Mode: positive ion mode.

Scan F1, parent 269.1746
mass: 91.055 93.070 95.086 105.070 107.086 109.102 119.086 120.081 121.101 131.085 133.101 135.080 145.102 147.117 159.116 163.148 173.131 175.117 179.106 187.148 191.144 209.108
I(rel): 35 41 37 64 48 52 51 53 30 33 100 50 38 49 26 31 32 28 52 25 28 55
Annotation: By mass alone: 147.117 C11H15+, 133.101 C10H13+, 121.101 C9H13+, 120.081 C8H10N+, 119.086 C9H11+, 109.102 C8H13+, 107.086 C8H11+, 105.070 C8H9+, 95.086 C7H11+, 93.070 C7H9+, 91.055 C7H7+. tR 2.9 min.

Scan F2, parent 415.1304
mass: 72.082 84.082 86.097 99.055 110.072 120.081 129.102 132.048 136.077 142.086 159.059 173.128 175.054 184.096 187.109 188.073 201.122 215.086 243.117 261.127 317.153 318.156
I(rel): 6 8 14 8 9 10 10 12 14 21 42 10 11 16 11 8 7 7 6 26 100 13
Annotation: [M+H]+ of C14H27N2O8PS, probably CCC(=O)SCCNC(=O)CCNC(=O)C(O)C(C)(C)COP(=O)(O)O. tR 2.9 min.
Structure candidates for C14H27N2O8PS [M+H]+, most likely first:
- CCC(=O)SCCNC(=O)CCNC(=O)C(O)C(C)(C)COP(=O)(O)O, p=72%
- none of these, p=28%
Peaks:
- 72.082 C4H10N+
- 86.097 C5H12N+
- 99.055 C4H7N2O+
- 120.081 C8H10N+
- 129.102 C6H13N2O+
- 132.048 C5H10NOS+ (piece *NCCSC(=O)CC)
- 136.077 C8H10NO+
- 142.086 C7H12NO2+
- 159.059 C6H11N2OS+
- 173.128 C8H17N2O2+
- 184.096 C9H14NO3+
- 187.109 C8H15N2O3+
- 188.073 C8H14NO2S+ (piece *CCC(=O)NCCSC(=O)CC)
- 201.122 C9H17N2O3+
- 317.153 C14H25N2O4S+ (piece *CC(C)(C)C(O)C(=O)NCCC(=O)NCCSC(=O)CC)

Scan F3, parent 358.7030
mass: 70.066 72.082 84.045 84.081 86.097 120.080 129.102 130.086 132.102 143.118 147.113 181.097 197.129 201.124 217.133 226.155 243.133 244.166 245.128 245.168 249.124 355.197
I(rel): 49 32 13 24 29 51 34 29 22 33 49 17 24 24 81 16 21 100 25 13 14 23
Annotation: By mass alone: 120.080 C8H10N+, 86.097 C5H12N+, 84.081 C5H10N+, 84.045 C4H6NO+, 72.082 C4H10N+, 70.066 C4H8N+. tR 3.0 min.

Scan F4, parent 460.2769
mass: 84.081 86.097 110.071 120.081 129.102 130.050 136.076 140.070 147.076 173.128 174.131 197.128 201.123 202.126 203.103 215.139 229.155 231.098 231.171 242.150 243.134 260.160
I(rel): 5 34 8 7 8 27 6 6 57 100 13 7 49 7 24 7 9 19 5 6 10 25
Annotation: Ion C20H38N5O7+, likely [M+H]+ of C20H37N5O7; structure open. tR 3.0 min.
Peaks:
- 84.081 C5H10N+
- 86.097 C5H12N+
- 110.071 C5H8N3+
- 120.081 C8H10N+
- 129.102 C6H13N2O+
- 130.050 C5H8NO3+
- 136.076 C8H10NO+
- 140.070 C7H10NO2+
- 147.076 C5H11N2O3+
- 173.128 C8H17N2O2+
- 197.128 C10H17N2O2+
- 201.123 C9H17N2O3+
- 203.103 C8H15N2O4+
- 215.139 C10H19N2O3+
- 229.155 C11H21N2O3+
- 231.098 C9H15N2O5+
- 231.171 C11H23N2O3+
- 242.150 C11H20N3O3+
- 243.134 C11H19N2O4+
- 260.160 C11H22N3O4+

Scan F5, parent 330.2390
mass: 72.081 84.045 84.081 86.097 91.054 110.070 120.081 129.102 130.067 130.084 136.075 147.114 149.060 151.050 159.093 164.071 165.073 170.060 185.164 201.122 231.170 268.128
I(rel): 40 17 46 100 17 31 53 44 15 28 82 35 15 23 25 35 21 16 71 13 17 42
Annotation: Ion C16H32N3O4+, likely [M+H]+ of C16H31N3O4; structure open. tR 3.0 min.
Peaks:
- 72.081 C4H10N+
- 84.045 C4H6NO+
- 84.081 C5H10N+
- 86.097 C5H12N+
- 91.054 C7H7+
- 120.081 C8H10N+
- 129.102 C6H13N2O+
- 136.075 C8H10NO+ loss of C8H22N2O3
- 147.114 C6H15N2O2+ loss of C10H17NO2
- 149.060 C9H9O2+ loss of C7H23N3O2
- 151.050 C7H7N2O2+ loss of C9H25NO2
- 159.093 C10H11N2+ loss of C6H21NO4
- 164.071 C9H10NO2+ loss of C7H22N2O2
- 170.060 C11H8NO+ loss of C5H24N2O3
- 185.164 C10H21N2O+ loss of C6H11NO3
- 201.122 C9H17N2O3+ loss of C7H15NO
- 231.170 C11H23N2O3+ loss of C5H9NO

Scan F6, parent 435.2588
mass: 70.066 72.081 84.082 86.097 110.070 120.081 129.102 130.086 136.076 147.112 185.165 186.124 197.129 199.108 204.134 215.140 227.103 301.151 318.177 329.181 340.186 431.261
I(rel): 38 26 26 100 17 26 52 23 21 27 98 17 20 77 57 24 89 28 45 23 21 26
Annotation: By mass alone: 147.112 C6H15N2O2+, 120.081 C8H10N+, 86.097 C5H12N+, 84.082 C5H10N+, 72.081 C4H10N+, 70.066 C4H8N+. tR 3.1 min.

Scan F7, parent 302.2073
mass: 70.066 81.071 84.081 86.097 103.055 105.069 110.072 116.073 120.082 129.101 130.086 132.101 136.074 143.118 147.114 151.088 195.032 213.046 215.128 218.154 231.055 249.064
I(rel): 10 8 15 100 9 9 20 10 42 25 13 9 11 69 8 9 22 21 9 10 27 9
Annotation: Ion C14H28N3O4+, likely [M+H]+ of C14H27N3O4; structure open. A better scan would help confirm this. tR 3.2 min.
Peaks:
- 70.066 C4H8N+
- 84.081 C5H10N+
- 86.097 C5H12N+
- 103.055 C8H7+ loss of C6H21N3O4
- 105.069 C8H9+ loss of C6H19N3O4
- 110.072 C5H8N3+ loss of C9H20O4
- 120.082 C8H10N+ loss of C6H18N2O4
- 130.086 C6H12NO2+ loss of C8H16N2O2
- 132.101 C6H14NO2+ loss of C8H14N2O2
- 143.118 C7H15N2O+ loss of C7H13NO3
- 151.088 C8H11N2O+ loss of C6H17NO3
- 215.128 C11H19O4+ loss of C3H9N3

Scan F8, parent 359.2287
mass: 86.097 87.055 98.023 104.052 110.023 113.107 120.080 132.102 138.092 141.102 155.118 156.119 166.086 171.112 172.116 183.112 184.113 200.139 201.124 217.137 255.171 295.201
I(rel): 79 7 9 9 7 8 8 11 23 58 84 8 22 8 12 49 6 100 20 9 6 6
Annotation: Ion C16H31N4O5+, likely [M+H]+ of C16H30N4O5; structure open. Class: Polypeptides. tR 3.2 min.
Structure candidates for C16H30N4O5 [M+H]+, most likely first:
- Asn-Leu-Leu, CC(C)CC(NC(=O)C(CC(C)C)NC(=O)C(N)CC(N)=O)C(=O)O, p=30%
- none of these, p=70%
Peaks:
- 86.097 C5H12N+
- 87.055 C3H7N2O+
- 98.023 C4H4NO2+
- 110.023 C5H4NO2+
- 113.107 C6H13N2+
- 120.080 C8H10N+
- 132.102 C6H14NO2+
- 138.092 C8H12NO+
- 141.102 C7H13N2O+
- 155.118 C8H15N2O+
- 166.086 C9H12NO2+ loss of C7H19N3O3
- 171.112 C8H15N2O2+ loss of C8H16N2O3
- 183.112 C9H15N2O2+ loss of C7H16N2O3
- 200.139 C9H18N3O2+ loss of C7H13NO3
- 201.124 C9H17N2O3+ loss of C7H14N2O2
- 255.171 C13H23N2O3+ loss of C3H8N2O2

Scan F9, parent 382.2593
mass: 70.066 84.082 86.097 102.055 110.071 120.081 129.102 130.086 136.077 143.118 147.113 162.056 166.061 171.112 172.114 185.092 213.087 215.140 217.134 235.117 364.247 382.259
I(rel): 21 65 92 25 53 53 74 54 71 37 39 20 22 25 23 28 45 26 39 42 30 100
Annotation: Composition C21H36NO5+; not identified further. A better scan would help confirm this. tR 3.2 min.

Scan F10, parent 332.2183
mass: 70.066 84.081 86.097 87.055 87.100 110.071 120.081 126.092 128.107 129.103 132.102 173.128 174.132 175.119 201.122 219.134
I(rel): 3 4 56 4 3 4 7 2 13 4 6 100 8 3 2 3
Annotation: [M+H]+ of C15H29N3O5; a weak lead is Ser-Ile-Leu, CCC(C)C(NC(=O)C(N)CO)C(=O)NC(CC(C)C)C(=O)O or something close to it. Class: Carboxylic acids and derivatives. tR 3.2 min.
Structure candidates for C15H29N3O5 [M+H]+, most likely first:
- Ser-Ile-Ile, CCC(C)C(NC(=O)C(NC(=O)C(N)CO)C(C)CC)C(=O)O, p=16%
- Ser-Ile-Leu, CCC(C)C(NC(=O)C(N)CO)C(=O)NC(CC(C)C)C(=O)O, p=10%
- Ser-Leu-Leu, CC(C)CC(NC(=O)C(CC(C)C)NC(=O)C(N)CO)C(=O)O, p=4%
- Ser-Leu-Ile, CCC(C)C(NC(=O)C(CC(C)C)NC(=O)C(N)CO)C(=O)O, p=4%
- none of these, p=66%
Peaks:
- 86.097 C5H12N+
- 87.055 C3H7N2O+
- 110.071 C5H8N3+
- 120.081 C8H10N+
- 128.107 C7H14NO+
- 129.103 C6H13N2O+
- 132.102 C6H14NO2+
- 173.128 C8H17N2O2+ loss of C7H13NO3

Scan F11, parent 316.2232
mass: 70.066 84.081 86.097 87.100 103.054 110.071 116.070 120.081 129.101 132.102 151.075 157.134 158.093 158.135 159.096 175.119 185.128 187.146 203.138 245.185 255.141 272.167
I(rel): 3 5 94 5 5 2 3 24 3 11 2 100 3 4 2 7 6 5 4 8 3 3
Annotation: Ion C15H30N3O4+, likely [M+H]+ of C15H29N3O4; structure open. tR 3.2 min.
Peaks:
- 84.081 C5H10N+
- 86.097 C5H12N+
- 103.054 C8H7+
- 120.081 C8H10N+ loss of C7H20N2O4
- 132.102 C6H14NO2+ loss of C9H16N2O2
- 157.134 C8H17N2O+ loss of C7H13NO3
- 185.128 C9H17N2O2+ loss of C6H13NO2
- 187.146 C9H19N2O2+ loss of C6H11NO2
- 245.185 C12H25N2O3+ loss of C3H5NO

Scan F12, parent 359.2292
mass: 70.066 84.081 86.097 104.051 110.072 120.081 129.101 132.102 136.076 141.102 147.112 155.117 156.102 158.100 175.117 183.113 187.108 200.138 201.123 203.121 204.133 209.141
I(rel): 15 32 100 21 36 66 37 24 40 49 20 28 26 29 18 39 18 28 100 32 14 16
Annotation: [M+H]+ of C16H30N4O5; a weak lead is Asn-Ile-Leu, CCC(C)C(NC(=O)C(N)CC(N)=O)C(=O)NC(CC(C)C)C(=O)O or something close to it. tR 3.3 min.
Peaks:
- 70.066 C4H8N+
- 84.081 C5H10N+
- 86.097 C5H12N+
- 110.072 C5H8N3+
- 120.081 C8H10N+
- 132.102 C6H14NO2+
- 136.076 C8H10NO+
- 141.102 C7H13N2O+
- 147.112 C6H15N2O2+
- 155.117 C8H15N2O+
- 156.102 C8H14NO2+
- 183.113 C9H15N2O2+ loss of C7H16N2O3
- 187.108 C8H15N2O3+ loss of C8H16N2O2
- 200.138 C9H18N3O2+ loss of C7H13NO3
- 201.123 C9H17N2O3+ loss of C7H14N2O2
- 209.141 C10H17N4O+ loss of C6H14O4

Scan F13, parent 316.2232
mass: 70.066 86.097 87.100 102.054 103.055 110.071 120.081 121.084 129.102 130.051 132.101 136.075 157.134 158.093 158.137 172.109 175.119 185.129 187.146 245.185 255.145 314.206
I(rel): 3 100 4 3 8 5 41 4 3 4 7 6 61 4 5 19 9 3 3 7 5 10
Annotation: Ion formula probably C15H30N3O4+. tR 3.3 min.
Peaks:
- 86.097 C5H12N+
- 103.055 C8H7+
- 110.071 C5H8N3+
- 120.081 C8H10N+ loss of C7H20N2O4
- 132.101 C6H14NO2+ loss of C9H16N2O2
- 136.075 C8H10NO+ loss of C7H20N2O3
- 157.134 C8H17N2O+ loss of C7H13NO3
- 158.093 C6H12N3O2+ loss of C9H18O2
- 172.109 C7H14N3O2+ loss of C8H16O2
- 245.185 C12H25N2O3+ loss of C3H5NO

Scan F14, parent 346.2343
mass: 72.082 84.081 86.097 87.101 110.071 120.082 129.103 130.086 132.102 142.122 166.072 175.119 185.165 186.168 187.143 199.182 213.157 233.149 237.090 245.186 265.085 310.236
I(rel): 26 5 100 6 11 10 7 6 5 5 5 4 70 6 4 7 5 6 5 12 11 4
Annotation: [M+H]+ of C16H31N3O5; a weak lead is Thr-Leu-Ile, CCC(C)C(NC(=O)C(CC(C)C)NC(=O)C(N)C(C)O)C(=O)O or something close to it. tR 3.3 min.
Peaks:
- 72.082 C4H10N+
- 84.081 C5H10N+
- 86.097 C5H12N+
- 110.071 C5H8N3+
- 120.082 C8H10N+
- 129.103 C6H13N2O+
- 130.086 C6H12NO2+
- 132.102 C6H14NO2+
- 142.122 C8H16NO+
- 166.072 C5H12NO5+ loss of C11H20N2
- 185.165 C10H21N2O+ loss of C6H11NO4
- 187.143 C9H19N2O2+ loss of C7H13NO3
- 233.149 C10H21N2O4+ loss of C6H11NO
- 245.186 C12H25N2O3+ loss of C4H7NO2

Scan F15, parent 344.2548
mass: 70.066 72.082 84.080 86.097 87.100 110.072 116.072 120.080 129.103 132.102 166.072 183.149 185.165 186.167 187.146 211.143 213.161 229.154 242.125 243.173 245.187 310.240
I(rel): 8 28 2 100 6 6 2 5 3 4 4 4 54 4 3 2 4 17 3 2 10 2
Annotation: [M+H]+ of C17H33N3O4; a weak lead is Val-Leu-Ile, CCC(C)C(NC(=O)C(CC(C)C)NC(=O)C(N)C(C)C)C(=O)O or something close to it. Class: Polypeptides. tR 3.3 min.
Structure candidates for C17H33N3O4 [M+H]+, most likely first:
- Val-Ile-Ile, CCC(C)C(NC(=O)C(NC(=O)C(N)C(C)C)C(C)CC)C(=O)O, p=6%
- Val-Ile-Leu, CCC(C)C(NC(=O)C(N)C(C)C)C(=O)NC(CC(C)C)C(=O)O, p=4%
- Val-Leu-Ile, CCC(C)C(NC(=O)C(CC(C)C)NC(=O)C(N)C(C)C)C(=O)O, p=3%
- none of these, p=87%
Peaks:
- 70.066 C4H8N+
- 72.082 C4H10N+
- 86.097 C5H12N+
- 110.072 C5H8N3+
- 120.080 C8H10N+
- 132.102 C6H14NO2+
- 183.149 C10H19N2O+ loss of C7H15NO3
- 185.165 C10H21N2O+ loss of C7H13NO3
- 229.154 C11H21N2O3+ loss of C6H13NO
- 245.187 C12H25N2O3+ loss of C5H9NO

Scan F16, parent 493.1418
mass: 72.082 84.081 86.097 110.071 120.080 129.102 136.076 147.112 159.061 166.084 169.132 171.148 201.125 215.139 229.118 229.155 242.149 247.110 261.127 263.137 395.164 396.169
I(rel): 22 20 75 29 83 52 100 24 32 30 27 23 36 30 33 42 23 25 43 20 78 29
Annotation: Ion C19H30N2O9PS+, likely [M+H]+ of C19H29N2O9PS; structure open. Class: Carboxylic acids and derivatives. A better scan would help confirm this. tR 3.3 min.
Structure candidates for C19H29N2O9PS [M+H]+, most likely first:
- CC(C)(COP(=O)(O)O)C(O)C(=O)NCCC(=O)NCCSC(=O)Cc1ccc(O)cc1 (in silico), p=15%
- none of these, p=85%
Peaks:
- 72.082 C4H10N+
- 84.081 C5H10N+
- 86.097 C5H12N+
- 120.080 C8H10N+
- 129.102 C6H13N2O+
- 136.076 C8H10NO+
- 147.112 C6H15N2O2+
- 169.132 C9H17N2O+
- 171.148 C9H19N2O+
- 201.125 C9H17N2O3+
- 215.139 C10H19N2O3+
- 229.155 C11H21N2O3+
- 395.164 C19H27N2O5S+ loss of H3PO4

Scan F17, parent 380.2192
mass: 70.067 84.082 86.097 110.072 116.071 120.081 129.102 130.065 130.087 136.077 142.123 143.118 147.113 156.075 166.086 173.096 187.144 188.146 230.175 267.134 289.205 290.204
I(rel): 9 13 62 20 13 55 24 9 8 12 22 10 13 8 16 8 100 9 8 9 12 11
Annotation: [M+H]+ of C19H29N3O5; a weak lead is Thr-Ile-Phe, CCC(C)C(NC(=O)C(N)C(C)O)C(=O)NC(Cc1ccccc1)C(=O)O or something close to it. Class: Polypeptides. tR 3.4 min.
Structure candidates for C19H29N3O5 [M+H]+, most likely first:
- Thr-Ile-Phe, CCC(C)C(NC(=O)C(N)C(C)O)C(=O)NC(Cc1ccccc1)C(=O)O, p=7%
- Ile-Thr-Phe, CCC(C)C(N)C(=O)NC(C(=O)NC(Cc1ccccc1)C(=O)O)C(C)O, p=5%
- Leu-Thr-Phe, CC(C)CC(N)C(=O)NC(C(=O)NC(Cc1ccccc1)C(=O)O)C(C)O, p=4%
- Thr-Leu-Phe, CC(C)CC(NC(=O)C(N)C(C)O)C(=O)NC(Cc1ccccc1)C(=O)O, p=4%
- none of these, p=80%
Peaks:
- 84.082 C5H10N+
- 86.097 C5H12N+
- 110.072 C5H8N3+
- 116.071 C5H10NO2+
- 120.081 C8H10N+
- 129.102 C6H13N2O+
- 130.065 C9H8N+
- 130.087 C6H12NO2+
- 136.077 C8H10NO+
- 142.123 C8H16NO+
- 143.118 C7H15N2O+
- 147.113 C6H15N2O2+
- 166.086 C9H12NO2+
- 173.096 C12H13O+
- 187.144 C9H19N2O2+ loss of C10H11NO3
- 230.175 C12H24NO3+ loss of C7H6N2O2
- 267.134 C13H19N2O4+ loss of C6H11NO
- 289.205 C18H27NO2+•

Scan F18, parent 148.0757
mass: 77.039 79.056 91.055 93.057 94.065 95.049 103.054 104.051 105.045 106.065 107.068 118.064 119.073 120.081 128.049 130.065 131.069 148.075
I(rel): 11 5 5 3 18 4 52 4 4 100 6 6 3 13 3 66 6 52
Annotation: [M+H]+ of C9H9NO, probably O=C1CCc2ccccc2N1. tR 3.4 min.
Structure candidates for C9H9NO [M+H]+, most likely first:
- O=C1CCc2ccccc2N1, p=82%
- none of these, p=18%
Peaks:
- 77.039 C6H5+ phenyl
- 79.056 C6H7+ loss of C3H3NO
- 91.055 C7H7+ benzyl/tropylium
- 94.065 C6H8N+ loss of C3H2O
- 103.054 C8H7+ loss of CH3NO
- 106.065 C7H8N+ loss of C2H2O
- 120.081 C8H10N+ loss of CO
- 130.065 C9H8N+ loss of H2O
- 148.075 C9H10NO+ precursor

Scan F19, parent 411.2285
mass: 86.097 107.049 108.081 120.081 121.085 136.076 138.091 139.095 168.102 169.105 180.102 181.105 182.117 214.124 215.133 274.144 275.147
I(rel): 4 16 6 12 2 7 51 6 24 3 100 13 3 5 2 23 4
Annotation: Ion C24H31N2O4+, likely [M+H]+ of C24H30N2O4; structure open. tR 3.6 min.
Peaks:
- 107.049 C7H7O+
- 108.081 C7H10N+
- 120.081 C8H10N+
- 136.076 C8H10NO+
- 138.091 C8H12NO+
- 168.102 C9H14NO2+
- 180.102 C10H14NO2+
- 214.124 C14H16NO+ loss of C10H15NO3
- 274.144 C16H20NO3+ loss of C8H11NO

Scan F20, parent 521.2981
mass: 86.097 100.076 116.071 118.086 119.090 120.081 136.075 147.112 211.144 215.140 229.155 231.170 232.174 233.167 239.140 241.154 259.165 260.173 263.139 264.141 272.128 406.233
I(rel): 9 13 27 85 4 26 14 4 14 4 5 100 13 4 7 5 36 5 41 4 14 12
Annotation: Ion formula probably C26H41N4O7+. tR 3.6 min.
Peaks:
- 86.097 C5H12N+
- 100.076 C5H10NO+
- 116.071 C5H10NO2+
- 118.086 C5H12NO2+
- 120.081 C8H10N+
- 136.075 C8H10NO+
- 147.112 C6H15N2O2+
- 211.144 C11H19N2O2+
- 215.140 C10H19N2O3+
- 229.155 C11H21N2O3+
- 231.170 C11H23N2O3+
- 239.140 C12H19N2O3+
- 241.154 C12H21N2O3+
- 259.165 C12H23N2O4+
- 263.139 C14H19N2O3+
- 272.128 C16H18NO3+
- 406.233 C21H32N3O5+ loss of C5H9NO2

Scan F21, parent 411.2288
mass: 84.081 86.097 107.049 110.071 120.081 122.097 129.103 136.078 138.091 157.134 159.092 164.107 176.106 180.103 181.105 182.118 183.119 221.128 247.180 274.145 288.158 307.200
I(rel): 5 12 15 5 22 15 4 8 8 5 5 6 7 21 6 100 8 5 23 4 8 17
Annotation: Ion C24H31N2O4+, likely [M+H]+ of C24H30N2O4; structure open. A better scan would help confirm this. tR 3.6 min.
Peaks:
- 84.081 C5H10N+
- 86.097 C5H12N+
- 107.049 C7H7O+
- 120.081 C8H10N+
- 122.097 C8H12N+
- 129.103 C6H13N2O+
- 138.091 C8H12NO+
- 157.134 C8H17N2O+
- 159.092 C10H11N2+
- 164.107 C10H14NO+
- 176.106 C11H14NO+
- 180.103 C10H14NO2+
- 182.118 C10H16NO2+
- 221.128 C12H17N2O2+ loss of C12H14O2
- 247.180 C15H23N2O+ loss of C9H8O3
- 274.145 C16H20NO3+ loss of C8H11NO
- 288.158 C17H22NO3+ loss of C7H9NO
- 307.200 C17H27N2O3+ loss of C7H4O

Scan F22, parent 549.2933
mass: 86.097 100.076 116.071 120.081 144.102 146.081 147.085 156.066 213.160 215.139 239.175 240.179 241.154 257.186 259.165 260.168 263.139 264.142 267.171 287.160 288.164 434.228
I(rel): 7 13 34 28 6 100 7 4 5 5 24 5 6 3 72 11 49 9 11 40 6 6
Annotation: Ion formula probably C27H41N4O8+. tR 3.6 min.
Peaks:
- 86.097 C5H12N+
- 100.076 C5H10NO+
- 116.071 C5H10NO2+
- 120.081 C8H10N+
- 144.102 C7H14NO2+
- 146.081 C6H12NO3+
- 213.160 C11H21N2O2+
- 215.139 C10H19N2O3+
- 239.175 C13H23N2O2+
- 241.154 C12H21N2O3+
- 259.165 C12H23N2O4+
- 263.139 C14H19N2O3+
- 267.171 C14H23N2O3+
- 287.160 C13H23N2O5+
- 434.228 C22H32N3O6+ loss of C5H9NO2

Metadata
Sample origin: Mus musculus
Acquired on: maXis
Preparation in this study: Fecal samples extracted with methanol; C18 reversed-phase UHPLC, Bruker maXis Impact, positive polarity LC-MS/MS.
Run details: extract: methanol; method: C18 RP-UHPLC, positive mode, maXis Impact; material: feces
Title: SEED Mouse Fecal
Tags: mouse, fecal, SEED
Repository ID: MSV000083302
